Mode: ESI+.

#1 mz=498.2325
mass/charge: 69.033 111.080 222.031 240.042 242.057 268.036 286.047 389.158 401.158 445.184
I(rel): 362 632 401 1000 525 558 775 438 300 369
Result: Ion formula probably C24H36NO10+. Estimated probability 0.60. Elutes at 5.2 min.
Fragment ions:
- 445.184 C24H29O8+ (loss of 2 H2O + NH3)
- 401.158 C22H25O7+ (loss of C2H11NO3)
- 389.158 C21H25O7+
- 268.036 C15H8O5+•
- 242.057 C14H10O4+•
- 240.042 C14H8O4+•
- 111.080 C7H11O+
- 69.033 C4H5O+

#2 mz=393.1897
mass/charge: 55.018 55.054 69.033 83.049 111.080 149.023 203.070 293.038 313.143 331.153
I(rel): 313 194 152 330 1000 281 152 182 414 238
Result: C21H29O7+; most likely C21H28O7 as [M+H]+. No structure assigned. Estimated probability 0.83. Elutes at 5.4 min.
Fragment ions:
- 331.153 C19H23O5+ (loss of C2H6O2)
- 313.143 C19H21O4+ (loss of C2H8O3)
- 203.070 C12H11O3+
- 149.023 C8H5O3+
- 111.080 C7H11O+
- 83.049 C5H7O+
- 69.033 C4H5O+
- 55.054 C4H7+
- 55.018 C3H3O+

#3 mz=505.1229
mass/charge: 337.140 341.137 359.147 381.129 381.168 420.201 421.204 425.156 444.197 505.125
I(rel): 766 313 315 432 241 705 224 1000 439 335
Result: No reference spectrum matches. No formula scored well. Precursor loses HPO3 to 425.156. Elutes at 5.2 min.

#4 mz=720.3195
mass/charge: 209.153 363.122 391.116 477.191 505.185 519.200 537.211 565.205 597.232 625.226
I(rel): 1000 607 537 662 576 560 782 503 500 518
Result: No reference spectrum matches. No formula scored well. Elutes at 5.3 min.

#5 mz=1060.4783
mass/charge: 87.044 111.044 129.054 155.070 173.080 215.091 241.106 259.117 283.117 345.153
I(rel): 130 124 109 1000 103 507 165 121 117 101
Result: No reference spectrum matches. No formula scored well. Low-mass fragments fit 155.070 C8H11O3+, 129.054 C6H9O3+, 111.044 C6H7O2+, 87.044 C4H7O2+. Elutes at 5.4 min.

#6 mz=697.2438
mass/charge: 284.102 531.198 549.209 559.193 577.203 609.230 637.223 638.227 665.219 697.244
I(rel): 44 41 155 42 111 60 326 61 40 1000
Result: C34H42NaO14+; most likely C34H42O14 as [M+Na]+. No structure assigned. Estimated probability 0.79. Elutes at 5.5 min.
Fragment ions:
- 697.244 precursor
- 665.219 C33H38NaO13+ (loss of CH4O)
- 637.223 C32H38NaO12+ (loss of C2H4O2)
- 577.203 C30H34NaO10+
- 284.102 C15H17NaO4+•

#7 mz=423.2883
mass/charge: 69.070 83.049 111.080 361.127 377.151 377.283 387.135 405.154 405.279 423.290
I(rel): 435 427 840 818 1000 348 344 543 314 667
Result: Ion formula probably C28H39O3+. This scan alone may not settle the call. Estimated probability 0.76. Elutes at 5.3 min.
Fragment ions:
- 423.290 precursor
- 405.279 C28H37O2+ (loss of H2O)
- 377.283 C27H37O+ (loss of CH2O2)
- 111.080 C7H11O+
- 83.049 C5H7O+
- 69.070 C5H9+

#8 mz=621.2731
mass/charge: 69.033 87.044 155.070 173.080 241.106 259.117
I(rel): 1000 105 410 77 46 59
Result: [M+H]+ of C28H44O15, probably CC(O)CC(=O)OC(C)CC(=O)OC(C)CC(=O)OC(C)CC(=O)OC(C)CC(=O)OC(C)CC(=O)OC(C)CC(=O)O. Estimated probability 0.75. Elutes at 5.2 min.
Chance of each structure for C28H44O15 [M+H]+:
- CC(O)CC(=O)OC(C)CC(=O)OC(C)CC(=O)OC(C)CC(=O)OC(C)CC(=O)OC(C)CC(=O)OC(C)CC(=O)O 0.75
- other 0.25
Fragment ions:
- 259.117 C12H19O6+
- 241.106 C12H17O5+
- 173.080 C8H13O4+
- 155.070 C8H11O3+
- 87.044 C4H7O2+
- 69.033 C4H5O+

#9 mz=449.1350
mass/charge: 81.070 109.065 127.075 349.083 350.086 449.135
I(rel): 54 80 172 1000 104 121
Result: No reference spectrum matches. Tentative formulas, best first: C23H26ClO7+ (score 0.16, explains 93%). Low-mass fragments fit 127.075 C7H11O2+, 109.065 C7H9O+, 81.070 C6H9+. Elutes at 5.2 min.

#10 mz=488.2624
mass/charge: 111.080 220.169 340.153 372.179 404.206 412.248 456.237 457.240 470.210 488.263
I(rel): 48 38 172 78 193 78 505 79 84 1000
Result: Ion formula probably C27H38NO7+. This scan alone may not settle the call. Estimated probability 0.77. Elutes at 5.6 min.
Fragment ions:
- 488.263 precursor
- 456.237 C26H34NO6+ (loss of CH4O)
- 412.248 C25H34NO4+ (loss of C2H4O3)
- 404.206 C22H30NO6+ (loss of C5H8O)
- 372.179 C21H26NO5+
- 340.153 C20H22NO4+
- 220.169 C14H22NO+
- 111.080 C7H11O+

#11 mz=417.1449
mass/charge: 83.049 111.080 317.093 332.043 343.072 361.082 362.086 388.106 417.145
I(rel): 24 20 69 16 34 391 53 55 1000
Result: Ion formula probably C19H26N2NaO5S+. Estimated probability 0.51. Elutes at 5.5 min.
Fragment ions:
- 417.145 precursor
- 388.106 C17H21N2NaO5S+•
- 361.082 C15H18N2NaO5S+ (loss of C4H8)
- 343.072 C15H16N2NaO4S+ (loss of C4H10O)
- 317.093 C14H18N2NaO3S+
- 111.080 C7H11O+
- 83.049 C5H7O+

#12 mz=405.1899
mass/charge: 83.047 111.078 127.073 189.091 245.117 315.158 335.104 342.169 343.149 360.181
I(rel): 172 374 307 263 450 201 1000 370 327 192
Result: Ion formula probably C22H29O7+. Some main peaks are unassigned, so the spectrum may be mixed. Elutes at 5.2 min.

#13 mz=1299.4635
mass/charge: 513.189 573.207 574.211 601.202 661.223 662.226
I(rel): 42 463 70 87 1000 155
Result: Ion formula probably C68H76NaO24+. This ion alone may not settle the call. Some main peaks are unassigned, so the spectrum may be mixed. Elutes at 5.4 min.

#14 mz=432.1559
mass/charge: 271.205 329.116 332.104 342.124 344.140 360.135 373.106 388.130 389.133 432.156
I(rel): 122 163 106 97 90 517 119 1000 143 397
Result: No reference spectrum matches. Tentative formulas, best first: C23H27ClNO5+ (score 0.18, explains 84%). Elutes at 5.3 min.

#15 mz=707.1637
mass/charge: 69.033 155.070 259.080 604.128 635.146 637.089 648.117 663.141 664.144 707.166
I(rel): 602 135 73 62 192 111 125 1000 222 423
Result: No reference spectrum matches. No formula scored well. Low-mass fragments fit 155.070 C8H11O3+, 69.033 C4H5O+. Elutes at 5.4 min.

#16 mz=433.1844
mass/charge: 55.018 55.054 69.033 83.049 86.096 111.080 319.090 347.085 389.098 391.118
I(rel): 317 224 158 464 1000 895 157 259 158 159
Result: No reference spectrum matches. No formula scored well. Low-mass fragments fit 111.080 C7H11O+, 86.096 C5H12N+, 83.049 C5H7O+, 69.033 C4H5O+, 55.054 C4H7+, 55.018 C3H3O+. Possible markers: 86.096 (leucine or isoleucine immonium). Elutes at 5.5 min.

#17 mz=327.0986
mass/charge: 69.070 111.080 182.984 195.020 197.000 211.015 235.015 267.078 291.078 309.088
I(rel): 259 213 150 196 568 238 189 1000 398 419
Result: C16H20ClO5+; most likely C16H19ClO5 as [M+H]+. No structure assigned. Estimated probability 0.84. Elutes at 5.3 min.
Fragment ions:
- 309.088 C16H18ClO4+ (loss of H2O)
- 291.078 C16H16ClO3+ (loss of 2 H2O)
- 267.078 C14H16ClO3+ (loss of C2H4O2)
- 211.015 C10H8ClO3+
- 197.000 C9H6ClO3+
- 195.020 C10H8ClO2+
- 182.984 C8H4ClO3+
- 111.080 C7H11O+
- 69.070 C5H9+

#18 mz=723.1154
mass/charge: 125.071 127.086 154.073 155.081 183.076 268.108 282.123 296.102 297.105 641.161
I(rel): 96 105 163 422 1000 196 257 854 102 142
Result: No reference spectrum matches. No formula scored well. Low-mass fragments fit 155.081 C7H11N2O2+, 127.086 C6H11N2O+, 125.071 C6H9N2O+. Elutes at 5.5 min.

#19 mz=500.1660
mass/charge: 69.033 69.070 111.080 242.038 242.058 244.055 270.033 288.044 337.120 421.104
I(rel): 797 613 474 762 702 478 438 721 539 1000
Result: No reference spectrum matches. No formula scored well. Low-mass fragments fit 111.080 C7H11O+, 69.070 C5H9+, 69.033 C4H5O+. Elutes at 5.2 min.

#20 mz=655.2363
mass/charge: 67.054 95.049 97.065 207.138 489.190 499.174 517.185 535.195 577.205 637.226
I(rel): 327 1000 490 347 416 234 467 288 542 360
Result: C34H39O13+; most likely C34H38O13 as [M+H]+. No structure assigned. Estimated probability 0.85. Elutes at 5.3 min.
Fragment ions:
- 637.226 C34H37O12+ (loss of H2O)
- 577.205 C32H33O10+ (loss of C2H6O3)
- 535.195 C30H31O9+
- 517.185 C30H29O8+
- 489.190 C29H29O7+
- 207.138 C13H19O2+
- 97.065 C6H9O+
- 95.049 C6H7O+
- 67.054 C5H7+

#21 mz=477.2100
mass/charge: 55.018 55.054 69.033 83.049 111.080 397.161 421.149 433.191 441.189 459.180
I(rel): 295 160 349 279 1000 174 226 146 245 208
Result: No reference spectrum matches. No formula scored well. Precursor loses 2 H2O to 441.189, C4H8 to 421.149. Low-mass fragments fit 111.080 C7H11O+, 83.049 C5H7O+, 69.033 C4H5O+, 55.054 C4H7+, 55.018 C3H3O+. Elutes at 5.4 min.

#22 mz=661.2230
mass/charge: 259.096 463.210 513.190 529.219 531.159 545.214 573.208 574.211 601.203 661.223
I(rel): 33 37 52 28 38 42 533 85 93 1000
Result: [M+Na]+ of C34H38O12, probably CC(=O)OC1(C)C(=O)C2=COC3(C=C2C(=C2C(=O)C(C)(OC(C)=O)C(=O)C4=COC5(CCCC(C)O5)CC42)C1=O)CCCC(C)O3. Estimated probability 0.77. Elutes at 5.4 min.
Chance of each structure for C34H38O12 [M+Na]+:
- CC(=O)OC1(C)C(=O)C2=COC3(C=C2C(=C2C(=O)C(C)(OC(C)=O)C(=O)C4=COC5(CCCC(C)O5)CC42)C1=O)CCCC(C)O3 0.77
- other 0.23
Fragment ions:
- 661.223 precursor
- 601.203 C32H34NaO10+ (loss of C2H4O2)
- 573.208 C31H34NaO9+ (loss of C3H4O3)
- 531.159 C28H28NaO9+
- 529.219 C30H34NaO7+
- 463.210 C28H31O6+
- 259.096 C15H15O4+

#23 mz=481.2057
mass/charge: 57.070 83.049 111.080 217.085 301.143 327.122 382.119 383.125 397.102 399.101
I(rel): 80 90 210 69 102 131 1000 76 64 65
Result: Ion formula probably C24H33O10+. This ion alone may not settle the call. Some main peaks are unassigned, so the spectrum may be mixed. Elutes at 5.3 min.

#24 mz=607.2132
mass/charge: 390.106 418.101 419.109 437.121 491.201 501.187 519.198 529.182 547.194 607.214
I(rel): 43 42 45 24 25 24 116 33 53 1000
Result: C31H36NaO11+; most likely C31H36O11 as [M+Na]+. No structure assigned. Estimated probability 0.82. Elutes at 5.5 min.
Fragment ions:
- 607.214 precursor
- 547.194 C29H32NaO9+ (loss of C2H4O2)
- 529.182 C29H30NaO8+ (loss of C2H6O3)
- 519.198 C28H32NaO8+ (loss of C3H4O3)
- 501.187 C28H30NaO7+
- 419.109 C22H20NaO7+
- 418.101 C22H19NaO7+•
- 390.106 C21H19NaO6+•

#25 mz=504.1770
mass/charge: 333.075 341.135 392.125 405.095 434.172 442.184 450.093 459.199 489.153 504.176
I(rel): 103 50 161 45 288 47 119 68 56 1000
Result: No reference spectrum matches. No formula scored well. Elutes at 5.3 min.

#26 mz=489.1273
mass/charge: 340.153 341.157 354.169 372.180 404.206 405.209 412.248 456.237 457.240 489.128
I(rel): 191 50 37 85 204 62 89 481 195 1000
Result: Composition C23H27ClNaO8+; not identified further. This ion alone may not settle the call. Elutes at 5.5 min.

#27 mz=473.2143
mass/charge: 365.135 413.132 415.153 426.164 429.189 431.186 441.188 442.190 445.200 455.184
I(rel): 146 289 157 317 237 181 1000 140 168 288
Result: Ion formula probably C24H34NaO8+. Elutes at 5.4 min.

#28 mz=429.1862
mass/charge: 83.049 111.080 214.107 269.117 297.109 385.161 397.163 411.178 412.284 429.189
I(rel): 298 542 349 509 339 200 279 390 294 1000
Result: Ion formula probably C22H30NaO7+. This scan alone may not settle the call. Estimated probability 0.74. Elutes at 5.4 min.
Fragment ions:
- 429.189 precursor
- 411.178 C22H28NaO6+ (loss of H2O)
- 397.163 C21H26NaO6+ (loss of CH4O)
- 385.161 C20H26NaO6+ (loss of C2H4O)
- 297.109 C16H18NaO4+
- 269.117 C17H17O3+
- 111.080 C7H11O+
- 83.049 C5H7O+

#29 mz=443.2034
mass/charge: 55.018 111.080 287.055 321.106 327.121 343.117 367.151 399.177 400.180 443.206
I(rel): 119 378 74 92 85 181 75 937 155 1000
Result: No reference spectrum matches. No formula scored well. Low-mass fragments fit 111.080 C7H11O+, 55.018 C3H3O+. Elutes at 5.4 min.

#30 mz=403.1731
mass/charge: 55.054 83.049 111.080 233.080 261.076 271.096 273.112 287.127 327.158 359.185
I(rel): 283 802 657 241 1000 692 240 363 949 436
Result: Ion formula probably C22H27O7+. This scan alone may not settle the call. Estimated probability 0.68. Elutes at 5.4 min.
Fragment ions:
- 359.185 C21H27O5+ (loss of CO2)
- 327.158 C20H23O4+ (loss of C2H4O3)
- 287.127 C17H19O4+
- 273.112 C16H17O4+
- 271.096 C16H15O4+
- 261.076 C14H13O5+
- 233.080 C13H13O4+
- 111.080 C7H11O+
- 83.049 C5H7O+
- 55.054 C4H7+

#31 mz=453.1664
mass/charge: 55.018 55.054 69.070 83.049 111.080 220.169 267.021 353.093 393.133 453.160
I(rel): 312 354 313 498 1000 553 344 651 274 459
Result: Ion formula probably C24H25N2O7+. This scan alone may not settle the call. Estimated probability 0.61. Elutes at 5.5 min.
Fragment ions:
- 453.160 precursor
- 393.133 C23H21O6+ (loss of CH4N2O)
- 111.080 C7H11O+
- 83.049 C5H7O+
- 69.070 C5H9+
- 55.054 C4H7+
- 55.018 C3H3O+

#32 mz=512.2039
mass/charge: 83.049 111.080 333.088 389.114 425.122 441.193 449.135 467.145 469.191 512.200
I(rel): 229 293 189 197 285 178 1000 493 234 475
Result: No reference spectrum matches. No formula scored well. Precursor loses C2H7N to 467.145. Low-mass fragments fit 111.080 C7H11O+, 83.049 C5H7O+. Elutes at 5.5 min.

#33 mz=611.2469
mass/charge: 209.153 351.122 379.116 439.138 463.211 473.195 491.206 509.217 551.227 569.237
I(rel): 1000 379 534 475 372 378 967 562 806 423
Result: C33H39O11+; most likely C33H38O11 as [M+H]+. No structure assigned. Estimated probability 0.82. Elutes at 5.4 min.
Fragment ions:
- 569.237 C31H37O10+ (loss of C2H2O)
- 551.227 C31H35O9+ (loss of C2H4O2)
- 509.217 C29H33O8+
- 491.206 C29H31O7+
- 473.195 C29H29O6+
- 463.211 C28H31O6+
- 439.138 C24H23O8+
- 379.116 C22H19O6+
- 351.122 C21H19O5+
- 209.153 C13H21O2+

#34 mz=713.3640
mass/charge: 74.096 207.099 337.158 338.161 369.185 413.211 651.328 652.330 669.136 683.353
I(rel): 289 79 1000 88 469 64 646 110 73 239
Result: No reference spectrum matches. No formula scored well. Precursor loses CH2O to 683.353. Low-mass fragments fit 74.096 C4H12N+. Elutes at 5.3 min.

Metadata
Sample origin: Alternaria
MS platform: Q Exactive
Extract: ethyl acetate
Time: 3 weeks
Material: fungal culture extract
Method: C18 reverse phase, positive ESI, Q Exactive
Project: Chemical and Genetic Fungal Diversity
